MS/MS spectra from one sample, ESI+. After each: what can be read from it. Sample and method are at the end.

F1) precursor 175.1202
strong (>30%): 175.1190 [precursor] 70.0654 [C4H8N+] 60.0561 116.0706 [C5H10NO2+ (CH5N3 lost)]
medium (5-30%): 130.0975 [C5H12N3O+ (CH3NO lost)] 158.0925 [C6H12N3O2+ (NH3 lost)] 112.0869 [C5H10N3+ (CH5NO2 lost)] 72.0810 [C4H10N+] 157.1085 [C6H13N4O+ (H2O lost)]
weak (<5%): 115.0866 114.1026
Assignment: Tentatively Arginine, NC(N)=NCCCC(N)C(=O)O (C6H14N4O2, [M+H]+). Estimated probability 0.70. It comes off at 36 s.
Ranked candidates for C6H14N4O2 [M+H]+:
  Arginine, NC(N)=NCCCC(N)C(=O)O, p=0.70
  not listed, p=0.30

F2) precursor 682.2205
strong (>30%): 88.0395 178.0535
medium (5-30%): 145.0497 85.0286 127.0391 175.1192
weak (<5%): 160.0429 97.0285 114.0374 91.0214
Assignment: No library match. Formula: undetermined. Small ions: 145.0497 C6H9O4+, 127.0391 C6H7O3+, 88.0395 C3H6NO2+, 85.0286 C4H5O2+. It comes off at 41 s.

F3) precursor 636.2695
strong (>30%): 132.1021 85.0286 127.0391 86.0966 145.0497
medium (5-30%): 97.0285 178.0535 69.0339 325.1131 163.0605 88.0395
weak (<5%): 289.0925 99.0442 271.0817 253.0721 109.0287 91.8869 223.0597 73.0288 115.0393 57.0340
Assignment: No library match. Formula: undetermined. Small ions: 163.0605 C6H11O5+, 145.0497 C6H9O4+, 132.1021 C6H14NO2+, 127.0391 C6H7O3+, 97.0285 C5H5O2+, 88.0395 C3H6NO2+, 86.0966 C5H12N+, 85.0286 C4H5O2+, 69.0339 C4H5O+. Possible markers: 86.0966 (leucine or isoleucine immonium). It comes off at 44 s.

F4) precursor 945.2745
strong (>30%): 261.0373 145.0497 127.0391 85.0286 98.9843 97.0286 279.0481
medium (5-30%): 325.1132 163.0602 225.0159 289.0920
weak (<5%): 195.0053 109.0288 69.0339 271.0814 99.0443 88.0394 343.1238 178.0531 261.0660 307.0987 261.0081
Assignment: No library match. Formula: undetermined. Small ions: 163.0602 C6H11O5+, 145.0497 C6H9O4+, 127.0391 C6H7O3+, 97.0286 C5H5O2+, 85.0286 C4H5O2+. Possible markers: 163.0602 (hexose oxonium). It comes off at 44 s.

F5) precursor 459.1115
strong (>30%): 98.9843 [H4O4P+] 127.0391 [C6H7O3+] 85.0286 [C4H5O2+] 145.0496 [C6H9O4+] 97.0285 [C5H5O2+] 261.0372 [C6H14O9P+]
medium (5-30%): 225.0161 [C6H10O7P+] 163.0603 [C6H11O5+] 195.0053 [C5H8O6P+] 69.0338 [C4H5O+] 109.0284 [C6H5O2+] 99.0442 [C5H7O2+]
weak (<5%): 55.0185 57.0341 61.0289
Assignment: Best ion formula, uncertain: C12H28O16P+. This ion alone may not settle the call. Estimated probability 0.87. It comes off at 46 s.

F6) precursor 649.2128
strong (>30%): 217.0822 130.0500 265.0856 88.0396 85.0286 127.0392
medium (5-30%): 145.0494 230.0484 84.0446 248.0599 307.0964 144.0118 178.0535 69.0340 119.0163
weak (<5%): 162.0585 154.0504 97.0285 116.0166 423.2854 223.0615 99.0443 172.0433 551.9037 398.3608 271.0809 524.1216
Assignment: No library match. Formula: undetermined. Small ions: 130.0500 C5H8NO3+, 127.0392 C6H7O3+, 88.0396 C3H6NO2+, 85.0286 C4H5O2+, 84.0446 C4H6NO+, 69.0340 C4H5O+. Possible markers: 84.0446 (glutamate or glutamine fragment). It comes off at 52 s.

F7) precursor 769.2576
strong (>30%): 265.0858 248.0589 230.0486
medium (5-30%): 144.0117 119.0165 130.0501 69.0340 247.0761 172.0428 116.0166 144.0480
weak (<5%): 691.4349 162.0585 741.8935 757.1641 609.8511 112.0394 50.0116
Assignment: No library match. Formula: undetermined. Small ions: 130.0501 C5H8NO3+, 69.0340 C4H5O+. It comes off at 56 s.

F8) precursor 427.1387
strong (>30%): 230.0485 [C9H12NO4S+] 144.0116 [C5H6NO2S+] 343.0966 [C14H19N2O6S+ (CH8O4 lost)] 69.0339 [C4H5O+] 248.0590 [C9H14NO5S+] 130.0501 [C5H8NO3+] 373.1074 [C15H21N2O7S+ (3 H2O lost)] 265.0859 [C9H17N2O5S+] 391.1171 [C15H23N2O8S+ (2 H2O lost)] 116.0167 [C4H6NOS+]
medium (5-30%): 307.0970 [C11H19N2O6S+] 409.1265 154.0499 [C7H8NO3+] 119.0163 [C4H7O2S+] 162.0222 [C5H8NO3S+] 112.0395 [C5H6NO2+] 202.0712 [C8H12NO5+] 144.0484 [C6H10NOS+] 306.9745 202.0537 [C8H12NO3S+] 162.0585 [C6H12NO2S+] 84.0448 [C4H6NO+] 247.1297 [C10H19N2O5+] 427.1373 [precursor] 155.0453 [C6H7N2O3+] 184.0610 [C8H10NO4+] 172.0436 [C7H10NO2S+] 85.0286 [C4H5O2+]
Assignment: Likely formula C15H26N2O10S ([M+H]+, ion C15H27N2O10S+). Class: Carboxylic acids and derivatives. Estimated probability 0.87. It comes off at 61 s.

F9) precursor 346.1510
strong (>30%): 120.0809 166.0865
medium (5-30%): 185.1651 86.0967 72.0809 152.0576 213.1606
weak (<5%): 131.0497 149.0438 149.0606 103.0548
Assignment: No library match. Formula: undetermined. Mass differences fit C6H12O6 to 166.0865. Small ions: 120.0809 C8H10N+, 86.0967 C5H12N+, 72.0809 C4H10N+. Possible markers: 120.0809 (phenylalanine immonium), 86.0967 (leucine or isoleucine immonium). It comes off at 62 s.

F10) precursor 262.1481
strong (>30%): 86.0967 [C5H12N+] 87.0999 133.1056 [C7H17S+] 132.1021 [C6H14NO2+] 262.1482 [precursor] 84.0447 [C4H6NO+]
medium (5-30%): 199.1161 [C11H19OS+ (CH5NO2 lost)] 245.1217 [C12H21O3S+ (NH3 lost)] 85.0479 130.0500 [C5H8NO3+] 131.0537 171.1212 [C10H19S+ (C2H5NO3 lost)]
weak (<5%): 198.1130 [C10H16NO3+ (C2H8S lost)] 69.0703 70.0737 244.1386
Assignment: Best ion formula, uncertain: C12H24NO3S+. This spectrum alone may not be enough to confirm it. Estimated probability 0.54. It comes off at 80 s.

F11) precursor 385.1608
strong (>30%): 188.0708 [C11H10NO2+]
medium (5-30%): 205.0974 [C11H13N2O2+] 146.0602 [C9H8NO+]
weak (<5%): 159.0917 144.0810 165.8551 157.0073
Assignment: Best ion formula, uncertain: C17H25N2O8+. This ion alone may not settle the call. Estimated probability 0.65. It comes off at 99 s.

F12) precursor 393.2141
strong (>30%): 120.0809 [C8H10N+] 233.1653 [C14H21N2O+] 86.0967 [C5H12N+]
medium (5-30%): 261.1603 [C15H21N2O2+] 133.0609 [C4H9N2O3+] 233.1878
weak (<5%): 246.1448 376.9912 69.0705 87.0555 67.8803 59.9988 55.0188
Assignment: Tentatively Leu-Phe-Asn, CC(C)CC(N)C(=O)NC(Cc1ccccc1)C(=O)NC(CC(N)=O)C(=O)O or a related isomer (C19H28N4O5, [M+H]+). Estimated probability 0.52. It comes off at 99 s.
Ranked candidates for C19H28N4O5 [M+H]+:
  Leu-Phe-Asn, CC(C)CC(N)C(=O)NC(Cc1ccccc1)C(=O)NC(CC(N)=O)C(=O)O, p=0.08
  Ile-Phe-Asn, CCC(C)C(N)C(=O)NC(Cc1ccccc1)C(=O)NC(CC(N)=O)C(=O)O, p=0.04
  not listed, p=0.88

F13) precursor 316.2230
strong (>30%): 72.0812 [C4H10N+] 171.1494 [C9H19N2O+] 86.0967 [C5H12N+] 116.0708 [C5H10NO2+] 199.1443 [C10H19N2O2+] 199.1803 [C11H23N2O+]
medium (5-30%): 173.1288 [C8H17N2O2+] 227.1756 [C12H23N2O2+ (C3H7NO2 lost)] 217.1552 [C10H21N2O3+ (C5H9NO lost)] 102.0913 [C5H12NO+]
weak (<5%): 70.0656 [C4H8N+] 203.1400 123.1176 201.1237 241.2916 105.9751 87.0550 152.8929 197.9783 55.0550 105.8939 85.0172
Assignment: Tentatively CC(C)C(N)C(=O)NC(C(=O)NC(C(=O)O)C(C)C)C(C)C or a related isomer (C15H29N3O4, [M+H]+). Class: Polypeptides. Estimated probability 0.69. It comes off at 101 s.
Ranked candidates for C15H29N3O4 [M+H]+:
  CC(C)C(N)C(=O)NC(C(=O)NC(C(=O)O)C(C)C)C(C)C, p=0.69
  not listed, p=0.31

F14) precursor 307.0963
strong (>30%): 130.0501 [C5H8NO3+] 217.0824 [C8H13N2O5+ (C3H6OS lost)] 88.0395 [C3H6NO2+] 84.0447 [C4H6NO+]
medium (5-30%): 160.0427 [C6H10NO2S+] 104.0528 [C4H10NS+] 146.0636 [C6H12NOS+] 178.0533 [C6H12NO3S+] 186.0764 [C8H12NO4+] 114.0375 [C5H8NS+] 154.0504 [C7H8NO3+]
weak (<5%): 122.0271 [C3H8NO2S+] 200.0559 [C8H10NO5+] 174.0587 [C7H12NO2S+] 217.1028 61.0111 140.0710 56.0501 134.0449 98.0602 115.0213 69.0703 193.0357 153.0673 145.8263
Assignment: Tentatively Glutamyl-S-(C3H5)-Cysteine sulfoxide, CC=C[S+]([O-])CC(NC(=O)CCC(N)C(=O)O)C(=O)O (C11H18N2O6S, [M+H]+). Class: Carboxylic acids and derivatives. Estimated probability 0.58. It comes off at 111 s.
Ranked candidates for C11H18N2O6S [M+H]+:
  Glutamyl-S-(C3H5)-Cysteine sulfoxide, CC=C[S+]([O-])CC(NC(=O)CCC(N)C(=O)O)C(=O)O, p=0.58
  not listed, p=0.42

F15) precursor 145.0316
strong (>30%): 99.0442 [C5H7O2+ (CH2S lost)] 85.0286 [C4H5O2+ (C2H4S lost)] 73.0110 [C3H5S+ (C3H4O2 lost)] 69.0339 [C4H5O+ (C2H4OS lost)] 127.0391 97.0286 [C5H5O2+ (CH4S lost)]
medium (5-30%): 71.0495 [C4H7O+ (C2H2OS lost)] 55.0185 [C3H3O+ (C3H6OS lost)] 122.0195 121.9664 81.0338 [C5H5O+ (CH4OS lost)] 61.0289 [C2H5O2+ (C4H4S lost)] 109.0288 [C6H5O2+ (H4S lost)] 57.0341 [C3H5O+ (C3H4OS lost)] 100.1123
weak (<5%): 53.0392 [C4H5+ (C2H4O2S lost)] 145.0318 [precursor] 103.9557 62.9295 83.0130 113.0237 126.9720 65.0389 101.0235 103.0214 71.0132
Assignment: Likely formula C6H8O2S ([M+H]+, ion C6H9O2S+). Estimated probability 0.75. It comes off at 115 s.

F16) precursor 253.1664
strong (>30%): 114.1027 [C5H12N3+] 209.1764 [C11H21N4+ (CO2 lost)] 150.1280 [C10H16N+] 192.1497 [C11H18N3+ (CH3NO2 lost)]
medium (5-30%): 72.0812 [C4H10N+] 175.1232 [C11H15N2+ (CH6N2O2 lost)] 253.1665 [precursor] 70.0656 [C4H8N+] 133.0762 [C8H9N2+] 97.0764 [C5H9N2+] 112.0870 [C5H10N3+]
weak (<5%): 96.0809 [C6H10N+] 108.0808 [C7H10N+] 209.1968 167.1540 135.1044 229.9294 91.8893
Assignment: Best ion formula, uncertain: C12H21N4O2+. Estimated probability 0.67. It comes off at 214 s.

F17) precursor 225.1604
strong (>30%): 225.1601 [precursor] 84.0810 [C5H10N+] 96.0809 [C6H10N+] 180.1385 [C11H18NO+ (CH3NO lost)]
medium (5-30%): 162.1281 [C11H16N+ (CH5NO2 lost)] 130.0865 [C6H12NO2+ (C6H9N lost)]
weak (<5%): 86.0968 [C5H12N+] 108.0809 [C7H10N+] 113.9636 201.9751 142.9611 148.1747 156.9779 141.9587 65.8852 54.8909
Assignment: Tentatively 2-amino-6-(2,5-dimethylpyrrol-1-yl)hexanoic acid, Cc1ccc(C)n1CCCCC(N)C(=O)O (C12H20N2O2, [M+H]+). Estimated probability 0.70. It comes off at 266 s.
Ranked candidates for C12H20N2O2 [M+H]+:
  2-amino-6-(2,5-dimethylpyrrol-1-yl)hexanoic acid, Cc1ccc(C)n1CCCCC(N)C(=O)O, p=0.70
  not listed, p=0.30

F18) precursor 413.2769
strong (>30%): 86.0967 [C5H12N+] 185.1288 [C9H17N2O2+] 157.1337 [C8H17N2O+] 116.0708 [C5H10NO2+]
medium (5-30%): 229.1549 [C11H21N2O3+] 130.0502 [C5H8NO3+] 298.2134 [C15H28N3O3+] 251.0521 253.1915 [C14H25N2O2+] 293.0632 104.9830 [C2HO5+] 219.0435 70.0657 [C4H8N+] 177.0332 188.0202
weak (<5%): 91.8881 112.0392 [C5H6NO2+] 85.0287 116.0167 127.0388 155.0447 329.7064 273.1318 154.0005 136.9727 199.9582 59.0104
Assignment: Tentatively CCC(C)C(N)C(=O)NC(CC(C)C)C(=O)NC(C)C(=O)N1CCCC1C(=O)O or a related isomer (C20H36N4O5, [M+H]+). Estimated probability 0.52. It comes off at 276 s.

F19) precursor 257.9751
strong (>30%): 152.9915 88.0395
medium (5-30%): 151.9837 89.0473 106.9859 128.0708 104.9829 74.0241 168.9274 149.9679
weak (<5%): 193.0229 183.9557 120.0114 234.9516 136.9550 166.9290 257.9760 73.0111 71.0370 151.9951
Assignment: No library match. Formula: undetermined. It comes off at 313 s.

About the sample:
Instrument: Q Exactive
Sample metadata: method: reverse phase C18, positive ESI, Q Exactive; extract: methanol-water 1:1; material: Onions
Project: Burger ingredients common human diet
